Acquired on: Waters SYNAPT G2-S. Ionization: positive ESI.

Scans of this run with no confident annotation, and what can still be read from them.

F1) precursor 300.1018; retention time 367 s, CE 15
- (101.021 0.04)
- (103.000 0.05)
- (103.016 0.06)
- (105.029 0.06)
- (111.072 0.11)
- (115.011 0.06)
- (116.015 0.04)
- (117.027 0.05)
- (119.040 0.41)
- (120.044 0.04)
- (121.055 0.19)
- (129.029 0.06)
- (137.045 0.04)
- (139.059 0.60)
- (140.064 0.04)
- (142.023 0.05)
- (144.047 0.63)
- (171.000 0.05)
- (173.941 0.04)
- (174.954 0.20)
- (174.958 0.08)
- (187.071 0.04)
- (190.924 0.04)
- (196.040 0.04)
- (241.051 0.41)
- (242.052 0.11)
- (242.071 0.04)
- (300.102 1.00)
Formula candidates: C12H18N3O4S+, score 0.13. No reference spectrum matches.

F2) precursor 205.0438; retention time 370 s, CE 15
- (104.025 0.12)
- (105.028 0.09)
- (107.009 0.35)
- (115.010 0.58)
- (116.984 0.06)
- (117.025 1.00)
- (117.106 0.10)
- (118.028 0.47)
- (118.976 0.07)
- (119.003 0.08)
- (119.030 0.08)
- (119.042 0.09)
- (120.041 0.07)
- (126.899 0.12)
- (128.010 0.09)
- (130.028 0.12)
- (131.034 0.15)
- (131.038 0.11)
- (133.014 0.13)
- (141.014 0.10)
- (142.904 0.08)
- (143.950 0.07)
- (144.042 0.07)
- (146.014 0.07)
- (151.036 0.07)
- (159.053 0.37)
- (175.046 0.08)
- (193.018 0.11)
Formula candidates: C10H9N2OS+, score 0.10. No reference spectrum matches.

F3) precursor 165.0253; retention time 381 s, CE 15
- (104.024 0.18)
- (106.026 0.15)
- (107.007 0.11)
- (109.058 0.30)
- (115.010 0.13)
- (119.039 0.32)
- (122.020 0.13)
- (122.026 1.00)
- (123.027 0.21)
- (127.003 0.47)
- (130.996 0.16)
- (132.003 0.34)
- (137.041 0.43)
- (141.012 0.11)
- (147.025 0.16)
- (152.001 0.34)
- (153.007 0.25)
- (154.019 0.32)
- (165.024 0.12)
Losses from the precursor: HNCO to 122.020. Formula: undetermined. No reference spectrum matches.

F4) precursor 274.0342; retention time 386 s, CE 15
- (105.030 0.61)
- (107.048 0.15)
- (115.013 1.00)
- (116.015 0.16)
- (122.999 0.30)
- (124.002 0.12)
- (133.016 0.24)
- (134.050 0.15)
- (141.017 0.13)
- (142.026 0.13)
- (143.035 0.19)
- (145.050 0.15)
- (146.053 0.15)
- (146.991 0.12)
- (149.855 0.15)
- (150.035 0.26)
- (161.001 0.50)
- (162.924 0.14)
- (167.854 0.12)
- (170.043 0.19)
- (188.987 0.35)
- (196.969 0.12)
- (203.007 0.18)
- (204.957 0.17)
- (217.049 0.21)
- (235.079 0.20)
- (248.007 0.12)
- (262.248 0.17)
Losses from the precursor: C2H8NO4P to 133.016. Formula: undetermined. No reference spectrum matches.

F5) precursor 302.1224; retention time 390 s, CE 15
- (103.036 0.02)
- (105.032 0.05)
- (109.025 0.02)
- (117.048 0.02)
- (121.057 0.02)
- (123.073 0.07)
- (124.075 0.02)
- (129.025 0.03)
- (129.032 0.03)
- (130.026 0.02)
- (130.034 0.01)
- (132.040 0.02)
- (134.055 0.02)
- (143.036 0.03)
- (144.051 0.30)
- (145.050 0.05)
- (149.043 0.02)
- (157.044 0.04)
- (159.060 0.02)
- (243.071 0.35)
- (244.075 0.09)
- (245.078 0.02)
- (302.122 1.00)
Formula: undetermined. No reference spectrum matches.

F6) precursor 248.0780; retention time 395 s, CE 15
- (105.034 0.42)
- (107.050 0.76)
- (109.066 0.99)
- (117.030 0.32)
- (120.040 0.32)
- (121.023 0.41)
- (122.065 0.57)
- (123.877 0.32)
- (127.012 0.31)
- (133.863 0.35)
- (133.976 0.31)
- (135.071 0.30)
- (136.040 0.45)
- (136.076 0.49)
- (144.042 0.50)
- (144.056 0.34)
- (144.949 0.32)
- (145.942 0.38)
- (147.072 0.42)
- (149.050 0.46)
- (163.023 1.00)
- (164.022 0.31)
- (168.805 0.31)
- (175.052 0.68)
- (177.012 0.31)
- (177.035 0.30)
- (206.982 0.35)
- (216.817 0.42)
Formula: undetermined. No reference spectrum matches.

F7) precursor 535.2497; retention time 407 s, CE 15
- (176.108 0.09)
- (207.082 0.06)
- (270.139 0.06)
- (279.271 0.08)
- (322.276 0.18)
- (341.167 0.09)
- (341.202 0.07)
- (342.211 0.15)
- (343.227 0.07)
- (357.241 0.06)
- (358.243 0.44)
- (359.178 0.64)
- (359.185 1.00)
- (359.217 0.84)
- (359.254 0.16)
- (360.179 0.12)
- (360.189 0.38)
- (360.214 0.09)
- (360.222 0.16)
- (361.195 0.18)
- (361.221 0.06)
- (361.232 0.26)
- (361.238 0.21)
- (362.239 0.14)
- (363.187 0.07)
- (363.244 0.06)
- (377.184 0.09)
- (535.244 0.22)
Losses from the precursor: C6H8O6 to 359.217. Formula: undetermined. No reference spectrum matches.

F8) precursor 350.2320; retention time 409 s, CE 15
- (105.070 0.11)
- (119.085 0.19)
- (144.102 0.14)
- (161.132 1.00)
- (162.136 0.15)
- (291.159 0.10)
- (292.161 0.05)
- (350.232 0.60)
Ion C20H32NO4+, likely [M+H]+ of C20H31NO4; structure open.
Peak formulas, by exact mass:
  350.232: C20H32NO4+ (precursor)
  291.159: C17H23O4+ (C3H9N lost)
  161.132: C12H17+
  144.102: C7H14NO2+
  119.085: C9H11+
  105.070: C8H9+
Chance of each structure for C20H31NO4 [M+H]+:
  CC(C)Cc1ccc(C(C)C(=O)OC(CC(=O)[O-])C[N+](C)(C)C)cc1 (in silico) (20%)
  other (80%)

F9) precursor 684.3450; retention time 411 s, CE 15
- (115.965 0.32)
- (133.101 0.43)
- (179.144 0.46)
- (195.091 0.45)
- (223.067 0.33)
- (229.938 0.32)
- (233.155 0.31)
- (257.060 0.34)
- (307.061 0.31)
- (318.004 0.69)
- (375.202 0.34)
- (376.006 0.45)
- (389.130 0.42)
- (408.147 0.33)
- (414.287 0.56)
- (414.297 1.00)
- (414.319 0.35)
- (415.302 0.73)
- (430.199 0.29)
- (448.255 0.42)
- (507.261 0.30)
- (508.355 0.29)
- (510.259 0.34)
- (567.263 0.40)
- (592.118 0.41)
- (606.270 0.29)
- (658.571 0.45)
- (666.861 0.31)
Formula candidates: C34H55NO11P+, score 0.23. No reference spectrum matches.

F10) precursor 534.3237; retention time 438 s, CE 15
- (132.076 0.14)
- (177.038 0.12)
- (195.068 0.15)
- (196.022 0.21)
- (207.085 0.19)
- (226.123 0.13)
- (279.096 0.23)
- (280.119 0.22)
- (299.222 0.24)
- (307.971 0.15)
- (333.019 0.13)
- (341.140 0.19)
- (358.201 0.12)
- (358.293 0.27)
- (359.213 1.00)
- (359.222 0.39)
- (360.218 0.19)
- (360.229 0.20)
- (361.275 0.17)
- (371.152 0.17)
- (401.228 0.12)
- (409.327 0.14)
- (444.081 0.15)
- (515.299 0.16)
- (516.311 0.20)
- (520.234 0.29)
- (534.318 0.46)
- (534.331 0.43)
Losses from the precursor: H2O to 516.311, C6H8O6 to 358.293. Formula: undetermined. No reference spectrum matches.

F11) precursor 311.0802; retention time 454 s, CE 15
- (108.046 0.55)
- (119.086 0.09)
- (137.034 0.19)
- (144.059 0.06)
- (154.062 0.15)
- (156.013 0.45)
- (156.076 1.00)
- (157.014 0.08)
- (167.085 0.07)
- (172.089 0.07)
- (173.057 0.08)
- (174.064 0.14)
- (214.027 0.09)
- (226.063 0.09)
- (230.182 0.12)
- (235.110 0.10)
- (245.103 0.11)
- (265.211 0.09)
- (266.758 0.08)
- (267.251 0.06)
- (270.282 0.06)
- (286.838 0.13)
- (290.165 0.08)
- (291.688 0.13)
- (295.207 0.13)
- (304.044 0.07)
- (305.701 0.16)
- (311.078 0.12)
[M+H]+ of C12H14N4O4S, probably Sulfadimethoxine, COc1cc(NS(=O)(=O)c2ccc(N)cc2)nc(OC)n1. Likely class: Benzene and substituted derivatives.
Peak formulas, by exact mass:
  311.078: C12H15N4O4S+ (precursor)
  245.103: C12H13N4O2+ (H2O2S lost)
  214.027: C7H8N3O3S+ (C5H7NO lost)
  173.057: C6H9N2O4+
  156.076: C6H10N3O2+
  154.062: C6H8N3O2+
  144.059: C5H10N3S+
  137.034: C6H5N2O2+
  119.086: C9H11+
  108.046: C6H6NO+
Chance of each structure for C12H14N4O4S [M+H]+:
  Sulfadimethoxine, COc1cc(NS(=O)(=O)c2ccc(N)cc2)nc(OC)n1 (74%)
  Sulfadoxine, COc1ncnc(NS(=O)(=O)c2ccc(N)cc2)c1OC (10%)
  sulphamoprine, COc1cc(OC)nc(NS(=O)(=O)c2ccc(N)cc2)n1 (9%)
  other (7%)

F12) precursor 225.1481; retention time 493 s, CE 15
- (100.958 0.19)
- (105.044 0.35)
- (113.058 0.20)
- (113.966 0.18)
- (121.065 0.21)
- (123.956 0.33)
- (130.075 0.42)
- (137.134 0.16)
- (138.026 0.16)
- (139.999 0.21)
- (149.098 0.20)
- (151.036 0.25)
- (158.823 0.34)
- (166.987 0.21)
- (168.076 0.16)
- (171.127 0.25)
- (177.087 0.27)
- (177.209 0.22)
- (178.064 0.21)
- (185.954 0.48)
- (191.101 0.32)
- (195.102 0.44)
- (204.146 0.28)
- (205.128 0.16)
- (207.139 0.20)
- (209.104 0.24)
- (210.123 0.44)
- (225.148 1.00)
Best ion formula, uncertain: C13H21O3+. This spectrum alone may not be enough to confirm it. Some main peaks are unassigned, so the spectrum may be mixed.

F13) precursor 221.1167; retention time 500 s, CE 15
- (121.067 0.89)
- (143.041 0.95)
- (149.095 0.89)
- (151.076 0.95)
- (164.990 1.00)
Best ion formula, uncertain: C13H17O3+. This spectrum alone may not be enough to confirm it. Some main peaks are unassigned, so the spectrum may be mixed. The spectrum may be mixed.

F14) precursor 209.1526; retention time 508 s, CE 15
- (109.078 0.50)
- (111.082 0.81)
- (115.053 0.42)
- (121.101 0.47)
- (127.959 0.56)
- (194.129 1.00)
Best ion formula, uncertain: C13H21O2+. Possibly formed in the source. Some main peaks are unassigned, so the spectrum may be mixed. The spectrum may be mixed.

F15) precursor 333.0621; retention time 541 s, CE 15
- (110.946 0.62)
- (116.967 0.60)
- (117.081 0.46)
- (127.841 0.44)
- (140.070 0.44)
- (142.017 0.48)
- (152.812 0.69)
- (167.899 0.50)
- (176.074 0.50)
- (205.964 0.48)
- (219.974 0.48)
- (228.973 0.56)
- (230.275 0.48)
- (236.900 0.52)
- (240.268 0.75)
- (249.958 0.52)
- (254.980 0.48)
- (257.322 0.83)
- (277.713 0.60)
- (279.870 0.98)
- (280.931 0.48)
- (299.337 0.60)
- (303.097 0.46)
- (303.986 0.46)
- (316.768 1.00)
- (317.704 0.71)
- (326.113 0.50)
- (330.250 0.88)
Best ion formula, uncertain: C12H14N4NaO4S+. This ion alone may not settle the call. Some main peaks are unassigned, so the spectrum may be mixed.

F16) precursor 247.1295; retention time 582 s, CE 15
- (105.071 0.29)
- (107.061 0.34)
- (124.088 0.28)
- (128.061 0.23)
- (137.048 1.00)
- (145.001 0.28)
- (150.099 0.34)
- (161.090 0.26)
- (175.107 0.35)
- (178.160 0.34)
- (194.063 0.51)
Best ion formula, uncertain: C13H20NaO3+. This ion alone may not settle the call. Some main peaks are unassigned, so the spectrum may be mixed. The spectrum may be mixed.

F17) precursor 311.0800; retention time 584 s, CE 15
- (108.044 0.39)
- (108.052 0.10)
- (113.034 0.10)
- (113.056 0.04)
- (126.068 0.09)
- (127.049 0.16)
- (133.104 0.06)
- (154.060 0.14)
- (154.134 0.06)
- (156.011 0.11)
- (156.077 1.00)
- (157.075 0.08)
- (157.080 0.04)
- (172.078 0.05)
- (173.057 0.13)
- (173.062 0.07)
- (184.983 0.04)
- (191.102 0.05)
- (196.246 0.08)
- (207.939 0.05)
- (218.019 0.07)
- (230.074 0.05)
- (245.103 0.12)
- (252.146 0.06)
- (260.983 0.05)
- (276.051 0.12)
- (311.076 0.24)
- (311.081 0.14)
[M+H]+ of C12H14N4O4S, probably Sulfadimethoxine, COc1cc(NS(=O)(=O)c2ccc(N)cc2)nc(OC)n1. Likely class: Benzene and substituted derivatives.
Peak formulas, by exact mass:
  311.081: C12H15N4O4S+ (precursor)
  245.103: C12H13N4O2+ (H2O2S lost)
  173.062: C8H13O2S+
  173.057: C6H9N2O4+
  157.075: C10H9N2+
  156.077: C6H10N3O2+
  156.011: C6H6NO2S+
  154.060: C6H8N3O2+
  127.049: C5H7N2O2+
  113.034: C4H5N2O2+
  108.044: C6H6NO+
Chance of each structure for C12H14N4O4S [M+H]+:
  Sulfadimethoxine, COc1cc(NS(=O)(=O)c2ccc(N)cc2)nc(OC)n1 (75%)
  sulphamoprine, COc1cc(OC)nc(NS(=O)(=O)c2ccc(N)cc2)n1 (12%)
  Sulfadoxine, COc1ncnc(NS(=O)(=O)c2ccc(N)cc2)c1OC (8%)
  other (5%)

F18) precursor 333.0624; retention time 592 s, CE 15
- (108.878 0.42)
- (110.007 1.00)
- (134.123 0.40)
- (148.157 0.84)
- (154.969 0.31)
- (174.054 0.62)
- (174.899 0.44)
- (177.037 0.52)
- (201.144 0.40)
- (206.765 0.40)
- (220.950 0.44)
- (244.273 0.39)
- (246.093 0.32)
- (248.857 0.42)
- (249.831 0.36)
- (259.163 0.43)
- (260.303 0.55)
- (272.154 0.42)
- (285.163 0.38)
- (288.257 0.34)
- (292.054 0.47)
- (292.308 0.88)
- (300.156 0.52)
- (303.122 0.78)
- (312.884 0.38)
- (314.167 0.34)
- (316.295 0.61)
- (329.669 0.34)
Ion formula C12H14N4NaO4S+; adduct and structure open. This ion alone may not settle the call. Some main peaks are unassigned, so the spectrum may be mixed.

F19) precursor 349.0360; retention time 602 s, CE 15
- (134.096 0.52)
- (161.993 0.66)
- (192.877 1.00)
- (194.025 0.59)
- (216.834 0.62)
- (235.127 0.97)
Best ion formula, uncertain: C12H14KN4O4S+. This ion alone may not settle the call. Some main peaks are unassigned, so the spectrum may be mixed.
